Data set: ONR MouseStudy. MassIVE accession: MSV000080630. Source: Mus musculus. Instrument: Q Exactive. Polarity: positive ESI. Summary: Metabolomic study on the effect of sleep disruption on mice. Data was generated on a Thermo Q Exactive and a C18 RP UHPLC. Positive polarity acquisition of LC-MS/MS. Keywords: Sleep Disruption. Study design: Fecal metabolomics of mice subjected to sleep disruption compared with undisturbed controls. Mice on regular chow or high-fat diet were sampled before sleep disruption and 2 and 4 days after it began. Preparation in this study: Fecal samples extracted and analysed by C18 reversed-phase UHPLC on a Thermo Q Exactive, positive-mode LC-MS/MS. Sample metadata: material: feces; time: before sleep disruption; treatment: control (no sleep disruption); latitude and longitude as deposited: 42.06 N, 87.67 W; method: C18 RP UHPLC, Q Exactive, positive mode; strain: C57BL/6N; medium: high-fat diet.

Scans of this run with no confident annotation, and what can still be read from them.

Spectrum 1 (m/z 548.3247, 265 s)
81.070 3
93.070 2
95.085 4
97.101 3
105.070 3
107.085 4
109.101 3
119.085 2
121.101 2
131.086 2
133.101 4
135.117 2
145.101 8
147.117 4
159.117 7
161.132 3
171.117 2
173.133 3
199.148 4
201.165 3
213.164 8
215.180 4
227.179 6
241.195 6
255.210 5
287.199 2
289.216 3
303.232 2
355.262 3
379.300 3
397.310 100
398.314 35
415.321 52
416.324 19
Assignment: Likely formula C27H46O8S ([M+NH4]+, ion C27H50NO8S+).

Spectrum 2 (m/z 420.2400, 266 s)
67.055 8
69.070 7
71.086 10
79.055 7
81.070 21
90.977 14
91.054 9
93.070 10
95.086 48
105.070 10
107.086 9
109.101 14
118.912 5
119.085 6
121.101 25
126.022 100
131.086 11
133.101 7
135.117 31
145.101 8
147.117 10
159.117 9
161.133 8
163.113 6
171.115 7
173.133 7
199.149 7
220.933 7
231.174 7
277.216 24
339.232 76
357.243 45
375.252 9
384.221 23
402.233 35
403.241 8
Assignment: Precursor loses 2 H2O to 384.221. Likely formula C20H37NO6S ([M+H]+, ion C20H38NO6S+). A better scan would help confirm this.

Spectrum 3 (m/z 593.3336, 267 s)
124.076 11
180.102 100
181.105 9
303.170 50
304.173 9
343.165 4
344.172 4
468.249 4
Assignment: [M+H]+ of C33H44N4O6; best candidate, uncertain: Urobilinogen, CCC1=C(C)C(Cc2[nH]c(Cc3[nH]c(CC4NC(=O)C(C)=C4CC)c(C)c3CCC(=O)O)c(CCC(=O)O)c2C)NC1=O.
Candidates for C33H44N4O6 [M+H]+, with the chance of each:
Urobilinogen, CCC1=C(C)C(Cc2[nH]c(Cc3[nH]c(CC4NC(=O)C(C)=C4CC)c(C)c3CCC(=O)O)c(CCC(=O)O)c2C)NC1=O (0.65)
CCC1=C(C)C(Cc2[nH]c(Cc3[nH]c(CC4NC(=O)C(CC)=C4C)c(C)c3CCC(=O)O)c(CCC(=O)O)c2C)NC1=O (0.06)
not listed (0.29)

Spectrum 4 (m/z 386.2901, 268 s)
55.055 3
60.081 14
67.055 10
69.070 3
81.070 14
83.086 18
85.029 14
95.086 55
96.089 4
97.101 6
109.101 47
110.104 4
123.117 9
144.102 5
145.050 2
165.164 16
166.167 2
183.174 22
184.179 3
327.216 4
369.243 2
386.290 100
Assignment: Likely formula C21H39NO5 ([M+H]+, ion C21H40NO5+).

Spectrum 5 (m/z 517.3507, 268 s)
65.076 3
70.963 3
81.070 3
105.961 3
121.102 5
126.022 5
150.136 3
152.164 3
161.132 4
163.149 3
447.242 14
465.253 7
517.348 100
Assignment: Composition C29H50NaO6+; not identified further. Another ion of the same compound would help confirm this.

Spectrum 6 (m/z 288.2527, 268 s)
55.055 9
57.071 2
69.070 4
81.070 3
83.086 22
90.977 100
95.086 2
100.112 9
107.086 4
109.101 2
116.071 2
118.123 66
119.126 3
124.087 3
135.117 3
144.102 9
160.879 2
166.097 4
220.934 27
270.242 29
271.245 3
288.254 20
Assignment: Precursor loses H2O to 270.242. Likely formula C16H33NO3 ([M+H]+, ion C16H34NO3+).

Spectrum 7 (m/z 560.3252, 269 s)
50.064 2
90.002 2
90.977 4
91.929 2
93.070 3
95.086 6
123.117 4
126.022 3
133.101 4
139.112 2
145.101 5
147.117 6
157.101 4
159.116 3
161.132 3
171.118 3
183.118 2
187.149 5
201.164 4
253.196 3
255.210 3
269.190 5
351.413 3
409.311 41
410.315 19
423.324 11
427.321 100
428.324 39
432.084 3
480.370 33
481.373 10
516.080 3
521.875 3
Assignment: Precursor loses SO3 to 480.370. Fragments: 480.370 C28H50NO5+, 95.086 C7H11+. Ion formula probably C28H50NO8S+.

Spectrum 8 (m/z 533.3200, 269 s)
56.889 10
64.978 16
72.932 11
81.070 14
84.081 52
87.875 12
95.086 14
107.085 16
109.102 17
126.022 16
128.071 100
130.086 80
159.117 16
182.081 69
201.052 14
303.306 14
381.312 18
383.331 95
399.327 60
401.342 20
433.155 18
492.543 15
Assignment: By mass alone: 159.117 C12H15+, 109.102 C8H13+, 107.085 C8H11+, 84.081 C5H10N+, 81.070 C6H9+. Often a marker: 84.081 (lysine or pipecolate immonium); isomers are possible. Candidate ion formulas, none certain: C29H45N2O7+, score 0.09.
